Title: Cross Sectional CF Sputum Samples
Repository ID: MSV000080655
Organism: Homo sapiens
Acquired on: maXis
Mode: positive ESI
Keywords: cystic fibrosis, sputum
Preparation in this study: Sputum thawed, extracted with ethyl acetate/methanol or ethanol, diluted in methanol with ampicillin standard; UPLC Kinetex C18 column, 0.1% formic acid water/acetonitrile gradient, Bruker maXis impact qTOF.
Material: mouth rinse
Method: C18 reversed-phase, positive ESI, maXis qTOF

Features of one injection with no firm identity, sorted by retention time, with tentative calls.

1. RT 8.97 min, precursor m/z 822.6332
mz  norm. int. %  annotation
86.0989  10
100.0386  11  C4H6NO2+
142.1088  9
146.9854  9
158.9657  10
163.0545  9  C13H7+
183.7787  9
184.0730  100  C5H15NO4P+
200.9065  8
220.1078  10  C13H16O3+•
249.1560  9
270.9833  11
365.8347  8
389.2943  9
484.0511  9
500.0000  9
505.3841  9
524.8519  10
549.2111  8
605.8486  10
617.5900  10
754.9900  9
763.5578  16
764.5691  10
777.5732  9
820.5572  9
820.6255  8
822.6300  9  precursor
ID: Probably PC O-40:5, C48H88NO7P, as [M+H]+. Confidence 0.74.

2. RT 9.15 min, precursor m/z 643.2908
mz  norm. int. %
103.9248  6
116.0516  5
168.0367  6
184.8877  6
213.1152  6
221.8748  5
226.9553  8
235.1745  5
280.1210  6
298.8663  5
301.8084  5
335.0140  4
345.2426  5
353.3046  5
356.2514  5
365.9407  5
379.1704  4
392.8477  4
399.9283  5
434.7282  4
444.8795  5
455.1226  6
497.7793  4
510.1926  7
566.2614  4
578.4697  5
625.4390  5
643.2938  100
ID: Ion formula probably C33H50NaO7P2+. Another ion of the same compound would help confirm this.

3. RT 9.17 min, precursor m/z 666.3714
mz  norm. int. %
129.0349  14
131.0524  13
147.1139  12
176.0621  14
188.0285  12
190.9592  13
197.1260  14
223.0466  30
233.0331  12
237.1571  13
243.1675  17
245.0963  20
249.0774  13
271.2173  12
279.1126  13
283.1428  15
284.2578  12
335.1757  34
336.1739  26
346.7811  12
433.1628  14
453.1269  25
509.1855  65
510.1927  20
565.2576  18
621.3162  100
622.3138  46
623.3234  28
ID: Precursor loses C2H7N to 621.3162.

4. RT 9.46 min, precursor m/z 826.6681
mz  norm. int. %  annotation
76.9264  7
87.0497  6
121.0951  6
142.9609  6
146.1853  6
146.9844  6  C4H4O4P+
148.9188  7
169.0952  8
184.0721  100  C5H15NO4P+
184.1039  11
185.0756  12
216.9490  6
219.1682  6
233.0335  5
256.2443  6
266.8499  9
298.9631  5
385.2261  6
386.0498  7
386.7728  6
432.6953  6
494.8441  6
522.9777  8
573.6900  6
593.0632  6
618.5736  7
824.6387  10
826.6601  15  precursor
ID: Probably PC O-40:3, C48H92NO7P, as [M+H]+. Confidence 0.74.

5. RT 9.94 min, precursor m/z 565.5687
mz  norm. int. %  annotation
90.9758  9
117.0904  5  C6H13O2+
126.1428  6
158.9619  7
167.0102  6
184.8851  6
203.0706  5
226.9509  9
244.8506  8
281.2920  13
282.2791  100  C18H36NO+
282.3409  9
283.2825  19
299.3033  20
300.3087  9
309.3274  15  C20H41N2+
310.3099  79  C20H40NO+
310.8302  6
311.3143  15
312.3001  7
327.3388  9  C20H43N2O+
328.3398  13
383.1433  6
439.2040  10
520.6428  6
522.5769  6
551.3272  6
565.5648  7  precursor
ID: Ion formula probably C36H73N2O2+. This spectrum alone may not be enough to confirm it. Confidence 0.57.
Chance of each structure for C36H72N2O2 [M+H]+: N-[2-(hexadecanoylamino)ethyl]octadecanamide, CCCCCCCCCCCCCCCCCC(=O)NCCNC(=O)CCCCCCCCCCCCCCC (8%); CCCCCCCCCCCCCCCC(=O)NCCN(CC)C(=O)CCCCCCCCCCCCCCC (in silico) (4%); other (88%)

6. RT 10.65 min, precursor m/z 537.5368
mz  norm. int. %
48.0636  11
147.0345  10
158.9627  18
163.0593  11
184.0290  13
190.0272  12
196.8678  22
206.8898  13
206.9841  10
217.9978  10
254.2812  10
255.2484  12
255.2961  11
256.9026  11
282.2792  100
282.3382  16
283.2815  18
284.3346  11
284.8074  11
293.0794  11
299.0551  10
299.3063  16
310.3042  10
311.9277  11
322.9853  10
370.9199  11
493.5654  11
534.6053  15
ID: Ion formula probably C34H69N2O2+.

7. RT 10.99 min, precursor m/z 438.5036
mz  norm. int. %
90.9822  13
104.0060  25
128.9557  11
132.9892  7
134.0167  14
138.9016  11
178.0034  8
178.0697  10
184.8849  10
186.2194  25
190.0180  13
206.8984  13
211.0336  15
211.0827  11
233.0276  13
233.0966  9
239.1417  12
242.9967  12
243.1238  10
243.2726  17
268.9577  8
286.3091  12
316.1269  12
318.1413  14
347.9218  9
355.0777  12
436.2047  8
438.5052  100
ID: Ion formula probably C30H64N+. Much of the strong signal is not assigned to this ion.

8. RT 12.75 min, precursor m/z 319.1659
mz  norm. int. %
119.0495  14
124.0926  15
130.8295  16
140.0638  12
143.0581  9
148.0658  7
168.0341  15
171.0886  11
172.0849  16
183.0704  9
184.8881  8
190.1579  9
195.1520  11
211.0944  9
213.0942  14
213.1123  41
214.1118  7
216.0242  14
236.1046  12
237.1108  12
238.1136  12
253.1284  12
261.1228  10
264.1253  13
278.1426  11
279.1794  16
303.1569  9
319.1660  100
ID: Ion formula probably C18H19N6+. A better scan would help confirm this. Much of the strong signal is not assigned to this ion.
